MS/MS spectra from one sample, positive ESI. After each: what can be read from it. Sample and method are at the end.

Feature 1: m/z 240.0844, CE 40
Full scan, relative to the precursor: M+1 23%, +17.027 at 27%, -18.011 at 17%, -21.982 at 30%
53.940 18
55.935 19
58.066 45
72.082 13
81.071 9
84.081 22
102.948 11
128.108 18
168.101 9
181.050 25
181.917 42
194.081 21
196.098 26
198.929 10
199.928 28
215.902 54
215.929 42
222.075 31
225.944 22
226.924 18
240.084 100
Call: Mass differences fit H2O to 222.075. By mass alone: 128.108 C7H14NO+, 84.081 C5H10N+, 72.082 C4H10N+, 58.066 C3H8N+. Often a marker: 84.081 (lysine or pipecolate immonium); isomers are possible. Retention 4.6 min.

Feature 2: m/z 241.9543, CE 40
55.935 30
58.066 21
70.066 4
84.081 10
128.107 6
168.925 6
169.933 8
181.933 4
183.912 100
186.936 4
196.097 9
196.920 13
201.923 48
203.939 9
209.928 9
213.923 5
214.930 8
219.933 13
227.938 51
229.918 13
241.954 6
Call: Likely inorganic or metal-containing ion. Retention 4.6 min.

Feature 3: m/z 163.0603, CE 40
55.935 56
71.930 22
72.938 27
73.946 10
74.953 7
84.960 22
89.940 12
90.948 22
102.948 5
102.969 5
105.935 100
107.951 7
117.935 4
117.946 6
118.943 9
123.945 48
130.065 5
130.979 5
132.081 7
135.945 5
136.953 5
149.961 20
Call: Likely inorganic or metal-containing ion. The spectrum may be mixed. Retention 4.6 min.

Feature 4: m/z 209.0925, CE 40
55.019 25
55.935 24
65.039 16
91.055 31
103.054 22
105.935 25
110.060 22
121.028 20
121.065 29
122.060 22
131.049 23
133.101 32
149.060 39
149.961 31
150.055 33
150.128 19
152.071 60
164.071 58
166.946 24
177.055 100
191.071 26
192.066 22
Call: Ion formula probably C10H13N2O3+. The spectrum may be mixed. Retention 4.6 min.
Peak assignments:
- 55.019 C3H3O+
- 65.039 C5H5+
- 91.055 C7H7+
- 103.054 C8H7+
- 110.060 C6H8NO+ (C4H5NO2 lost)
- 121.028 C7H5O2+ (C3H8N2O lost)
- 121.065 C8H9O+ (C2H4N2O2 lost)
- 122.060 C7H8NO+ (C3H5NO2 lost)
- 131.049 C9H7O+ (CH6N2O2 lost)
- 149.060 C9H9O2+ (CH4N2O lost)
- 150.055 C8H8NO2+ (C2H5NO lost)
- 152.071 C8H10NO2+ (C2H3NO lost)
- 164.071 C9H10NO2+ (CH3NO lost)
- 192.066 C10H10NO3+ (NH3 lost)

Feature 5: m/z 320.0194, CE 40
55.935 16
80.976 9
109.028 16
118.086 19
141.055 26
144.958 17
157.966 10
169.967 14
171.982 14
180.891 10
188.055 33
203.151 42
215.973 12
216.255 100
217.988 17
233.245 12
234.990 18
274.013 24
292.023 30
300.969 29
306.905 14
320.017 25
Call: By mass alone: 118.086 C5H12NO2+, 109.028 C6H5O2+. Retention 4.6 min.

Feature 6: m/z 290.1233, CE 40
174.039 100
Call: Composition C12H20NO7+; not identified further. This ion alone may not settle the call. The spectrum may be mixed. Retention 4.6 min.

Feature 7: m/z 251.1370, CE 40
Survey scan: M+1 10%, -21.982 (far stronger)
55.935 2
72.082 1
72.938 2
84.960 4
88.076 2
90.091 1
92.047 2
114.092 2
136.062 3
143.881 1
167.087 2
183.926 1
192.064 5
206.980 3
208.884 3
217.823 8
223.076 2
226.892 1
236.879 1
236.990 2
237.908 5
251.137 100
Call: Composition C11H20N2NaO3+; not identified further. This ion alone may not settle the call. Retention 4.6 min.

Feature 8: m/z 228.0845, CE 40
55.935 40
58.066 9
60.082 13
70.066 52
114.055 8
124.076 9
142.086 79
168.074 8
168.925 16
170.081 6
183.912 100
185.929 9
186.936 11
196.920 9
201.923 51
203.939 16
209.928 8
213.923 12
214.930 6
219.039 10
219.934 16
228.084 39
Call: By mass alone: 114.055 C5H8NO2+, 70.066 C4H8N+, 60.082 C3H10N+, 58.066 C3H8N+. Often a marker: 70.066 (proline immonium); isomers are possible. The spectrum may be mixed. Retention 4.6 min.

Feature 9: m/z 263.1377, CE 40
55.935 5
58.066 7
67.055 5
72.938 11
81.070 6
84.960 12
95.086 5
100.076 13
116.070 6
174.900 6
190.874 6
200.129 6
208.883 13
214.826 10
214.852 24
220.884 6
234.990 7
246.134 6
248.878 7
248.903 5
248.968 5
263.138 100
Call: By mass alone: 100.076 C5H10NO+, 95.086 C7H11+, 81.070 C6H9+, 67.055 C5H7+, 58.066 C3H8N+. The spectrum may be mixed. Retention 4.6 min.

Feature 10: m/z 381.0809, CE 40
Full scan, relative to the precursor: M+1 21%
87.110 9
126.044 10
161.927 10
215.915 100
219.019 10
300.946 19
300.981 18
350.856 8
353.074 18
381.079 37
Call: Likely inorganic or metal-containing ion. Retention 4.6 min.

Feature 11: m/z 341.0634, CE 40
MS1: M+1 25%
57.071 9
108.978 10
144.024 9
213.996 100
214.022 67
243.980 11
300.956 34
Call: Ion formula probably C13H18KO8+. This ion alone may not settle the call. Much of the strong signal is not assigned to this ion. Retention 4.6 min.

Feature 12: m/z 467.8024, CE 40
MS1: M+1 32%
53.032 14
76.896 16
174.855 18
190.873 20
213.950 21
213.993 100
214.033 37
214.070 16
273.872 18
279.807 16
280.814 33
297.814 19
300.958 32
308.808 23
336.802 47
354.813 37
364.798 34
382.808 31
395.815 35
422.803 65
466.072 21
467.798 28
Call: Likely inorganic or metal-containing ion. Retention 4.6 min.

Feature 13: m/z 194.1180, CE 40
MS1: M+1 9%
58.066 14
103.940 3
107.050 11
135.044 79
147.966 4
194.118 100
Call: Ion formula probably C11H16NO2+. This spectrum alone may not be enough to confirm it. Retention 4.6 min.
Peak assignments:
- 58.066 C3H8N+
- 107.050 C7H7O+ (C4H9NO lost)
- 135.044 C8H7O2+ (C3H9N lost)
- 194.118 C11H16NO2+ (precursor)

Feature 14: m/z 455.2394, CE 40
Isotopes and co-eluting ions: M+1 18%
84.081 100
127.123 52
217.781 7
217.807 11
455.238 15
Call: Ranked ion formulas (unconfirmed): C22H35N2O8+ (62% of fragment height). By mass alone: 127.123 C7H15N2+, 84.081 C5H10N+. Often a marker: 84.081 (lysine or pipecolate immonium); isomers are possible. Retention 4.6 min.

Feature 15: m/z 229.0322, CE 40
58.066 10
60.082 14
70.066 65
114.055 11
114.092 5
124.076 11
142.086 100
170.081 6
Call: No confident match or formula. The spectrum may be mixed. Retention 4.6 min.

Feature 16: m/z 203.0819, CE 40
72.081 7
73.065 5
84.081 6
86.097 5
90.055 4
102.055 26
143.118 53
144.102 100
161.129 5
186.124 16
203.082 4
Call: Ion formula probably C11H11N2O2+. This ion alone may not settle the call. Much of the strong signal is not assigned to this ion. The spectrum may be mixed. Retention 4.6 min.

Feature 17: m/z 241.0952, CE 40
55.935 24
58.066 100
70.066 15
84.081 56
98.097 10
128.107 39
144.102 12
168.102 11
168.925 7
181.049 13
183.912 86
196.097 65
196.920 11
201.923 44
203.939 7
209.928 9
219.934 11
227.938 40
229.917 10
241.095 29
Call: Ion formula probably C9H18KN2O3+. This ion alone may not settle the call. The spectrum may be mixed. Retention 4.6 min.
Peak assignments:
- 58.066 C3H8N+
- 70.066 C4H8N+
- 84.081 C5H10N+
- 98.097 C6H12N+
- 128.107 C7H14NO+
- 144.102 C7H14NO2+ (C2H4KNO lost)
- 168.102 C9H14NO2+ (H4KNO lost)
- 241.095 C9H18KN2O3+ (precursor)

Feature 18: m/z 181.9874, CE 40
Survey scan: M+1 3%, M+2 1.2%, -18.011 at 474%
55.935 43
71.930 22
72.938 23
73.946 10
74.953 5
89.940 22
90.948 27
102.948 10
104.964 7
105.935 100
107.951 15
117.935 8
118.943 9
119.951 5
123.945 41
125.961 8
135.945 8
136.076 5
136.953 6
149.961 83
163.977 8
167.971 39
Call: Likely inorganic or metal-containing ion. Retention 4.6 min.

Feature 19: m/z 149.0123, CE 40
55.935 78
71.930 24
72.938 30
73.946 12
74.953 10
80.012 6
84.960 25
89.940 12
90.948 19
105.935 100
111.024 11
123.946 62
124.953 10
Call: Likely inorganic or metal-containing ion. The spectrum may be mixed. Retention 4.6 min.

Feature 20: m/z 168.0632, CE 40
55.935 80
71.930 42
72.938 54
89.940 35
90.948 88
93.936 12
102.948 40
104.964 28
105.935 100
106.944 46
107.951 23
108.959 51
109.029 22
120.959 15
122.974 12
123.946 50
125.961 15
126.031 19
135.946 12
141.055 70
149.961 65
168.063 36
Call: Likely inorganic or metal-containing ion. The spectrum may be mixed. Retention 4.6 min.

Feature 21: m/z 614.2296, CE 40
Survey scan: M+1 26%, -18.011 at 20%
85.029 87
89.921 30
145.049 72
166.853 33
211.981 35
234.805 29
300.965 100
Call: C24H40NO17+; most likely C24H36O17 as [M+NH4]+. No structure assigned. Retention 4.6 min.
Peak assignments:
- 85.029 C4H5O2+
- 145.049 C6H9O4+
Structure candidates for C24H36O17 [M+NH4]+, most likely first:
- OCC1OC(OC2C(CO)OC(OC3C(CO)OC(Oc4ccc(O)cc4)C(O)C3O)C(O)C2O)C(O)C(O)C1O, p=8%
- OCC1OC(OCC2OC(Oc3ccc(O)cc3)C(OC3OC(CO)C(O)C(O)C3O)C(O)C2O)C(O)C(O)C1O (in silico), p=5%
- OCC1OC(OCC2OC(OCC3OC(Oc4ccc(O)cc4)C(O)C(O)C3O)C(O)C(O)C2O)C(O)C(O)C1O, p=5%
- other, p=82%

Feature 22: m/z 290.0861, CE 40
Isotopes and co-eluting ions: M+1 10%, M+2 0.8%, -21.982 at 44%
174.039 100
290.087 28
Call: Tentatively 2'-Deoxyguanosine, N=c1nc(O)c2ncn(C3CC(O)C(CO)O3)c2[nH]1 or a related isomer (C10H13N5O4, [M+Na]+). Retention 4.6 min.
Peak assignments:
- 174.039 C5H5N5NaO+
- 290.087 C10H13N5NaO4+ (precursor)
Structure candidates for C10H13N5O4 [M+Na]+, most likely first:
- 2'-Deoxyguanosine, N=c1nc(O)c2ncn(C3CC(O)C(CO)O3)c2[nH]1, p=36%
- Nc1nc(=O)c2ncn(C3OC(CO)CC3O)c2[nH]1, p=5%
- other, p=59%

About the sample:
Source: Triticum aestivum
Acquired on: Thermo Q Exactive HF-X Orbitrap
Run details: method: positive polarity, C18; extract: 80% methanol; material: grain; strain: Zhoumai 22; cultivar: ZM22; sample source: wheat grains
Dataset: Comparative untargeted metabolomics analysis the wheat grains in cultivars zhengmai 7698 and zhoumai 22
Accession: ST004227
